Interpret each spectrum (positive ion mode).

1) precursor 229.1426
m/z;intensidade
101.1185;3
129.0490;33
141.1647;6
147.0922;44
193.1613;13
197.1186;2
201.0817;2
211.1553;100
Ion formula C12H21O4+; adduct and structure open. This scan alone may not settle the call. Some main peaks are unassigned, so the spectrum may be mixed. RT = 7 s

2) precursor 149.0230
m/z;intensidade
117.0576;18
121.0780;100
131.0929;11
Ion formula probably C8H5O3+. This scan alone may not settle the call. Some main peaks are unassigned, so the spectrum may be mixed. RT = 17 s

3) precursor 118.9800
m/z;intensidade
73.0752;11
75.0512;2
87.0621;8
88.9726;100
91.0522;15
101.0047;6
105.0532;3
Reads as inorganic or metal-containing ion. This scan alone may not settle the call. Estimated probability 0.78. RT = 30 s

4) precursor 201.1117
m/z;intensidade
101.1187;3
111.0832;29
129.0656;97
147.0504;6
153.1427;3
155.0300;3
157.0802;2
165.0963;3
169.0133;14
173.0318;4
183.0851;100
Ion formula probably C10H17O4+. This scan alone may not settle the call. Some main peaks are unassigned, so the spectrum may be mixed. RT = 34 s

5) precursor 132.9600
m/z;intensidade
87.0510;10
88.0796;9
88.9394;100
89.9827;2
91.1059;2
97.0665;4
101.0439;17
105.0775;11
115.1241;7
Reads as inorganic or metal-containing ion. This scan alone may not settle the call. Estimated probability 0.78. RT = 39 s

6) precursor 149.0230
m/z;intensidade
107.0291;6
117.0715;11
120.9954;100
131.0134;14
Ion formula probably C8H5O3+. This scan alone may not settle the call. Some main peaks are unassigned, so the spectrum may be mixed. RT = 61 s

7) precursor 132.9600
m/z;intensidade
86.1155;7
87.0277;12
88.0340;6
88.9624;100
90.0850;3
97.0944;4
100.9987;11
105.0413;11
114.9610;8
Reads as inorganic or metal-containing ion. This scan alone may not settle the call. Estimated probability 0.78. RT = 62 s

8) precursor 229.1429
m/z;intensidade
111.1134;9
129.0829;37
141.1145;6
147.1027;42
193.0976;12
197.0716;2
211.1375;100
Ion formula probably C12H21O4+. This scan alone may not settle the call. Some main peaks are unassigned, so the spectrum may be mixed. RT = 68 s

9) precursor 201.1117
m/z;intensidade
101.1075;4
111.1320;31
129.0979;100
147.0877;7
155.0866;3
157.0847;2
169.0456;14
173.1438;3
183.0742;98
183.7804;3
Ion formula probably C10H17O4+. This scan alone may not settle the call. Some main peaks are unassigned, so the spectrum may be mixed. RT = 68 s

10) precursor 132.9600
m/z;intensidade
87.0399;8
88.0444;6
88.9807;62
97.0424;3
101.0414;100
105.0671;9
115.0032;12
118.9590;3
Reads as inorganic or metal-containing ion. This scan alone may not settle the call. Estimated probability 0.78. RT = 85 s

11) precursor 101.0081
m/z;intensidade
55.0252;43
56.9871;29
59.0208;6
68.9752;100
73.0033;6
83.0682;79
Reads as inorganic or metal-containing ion. This scan alone may not settle the call. Estimated probability 0.68. RT = 87 s

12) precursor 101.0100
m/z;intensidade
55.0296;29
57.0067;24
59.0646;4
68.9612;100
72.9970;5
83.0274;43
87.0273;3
Reads as inorganic or metal-containing ion. This scan alone may not settle the call. Estimated probability 0.78. RT = 88 s

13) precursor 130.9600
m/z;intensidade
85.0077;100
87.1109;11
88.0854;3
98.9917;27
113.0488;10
Reads as inorganic or metal-containing ion. This scan alone may not settle the call. Estimated probability 0.78. RT = 88 s

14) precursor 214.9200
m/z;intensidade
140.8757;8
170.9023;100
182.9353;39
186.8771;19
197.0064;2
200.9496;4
Reads as inorganic or metal-containing ion. Estimated probability 0.80. RT = 94 s

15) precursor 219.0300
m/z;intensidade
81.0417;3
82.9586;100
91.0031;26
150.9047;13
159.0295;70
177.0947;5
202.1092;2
Reads as inorganic or metal-containing ion. This scan alone may not settle the call. Estimated probability 0.78. RT = 106 s

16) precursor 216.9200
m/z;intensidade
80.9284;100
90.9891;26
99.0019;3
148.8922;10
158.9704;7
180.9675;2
Reads as inorganic or metal-containing ion. Estimated probability 0.80. RT = 110 s

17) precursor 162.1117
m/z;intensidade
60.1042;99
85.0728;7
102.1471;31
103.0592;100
Ion formula probably C7H16NO3+. This scan alone may not settle the call. Some main peaks are unassigned, so the spectrum may be mixed. RT = 112 s

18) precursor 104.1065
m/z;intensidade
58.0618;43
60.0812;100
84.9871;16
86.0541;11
Ion formula probably C5H14NO+. This scan alone may not settle the call. Estimated probability 0.87. RT = 113 s.
Peaks: m/z 60.0812 C3H10N+

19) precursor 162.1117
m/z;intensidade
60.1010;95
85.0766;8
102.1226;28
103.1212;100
Ion formula probably C7H16NO3+. This scan alone may not settle the call. Some main peaks are unassigned, so the spectrum may be mixed. RT = 113 s

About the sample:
Species: Homo sapiens
Mass spectrometer: LTQ Orbitrap Velos (Thermo Scientific)
Preparation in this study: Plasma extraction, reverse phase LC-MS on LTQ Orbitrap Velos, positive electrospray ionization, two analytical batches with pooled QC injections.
Material: maternal plasma
Project: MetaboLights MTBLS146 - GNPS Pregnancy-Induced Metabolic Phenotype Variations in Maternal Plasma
Keywords: Homo sapiens
MassIVE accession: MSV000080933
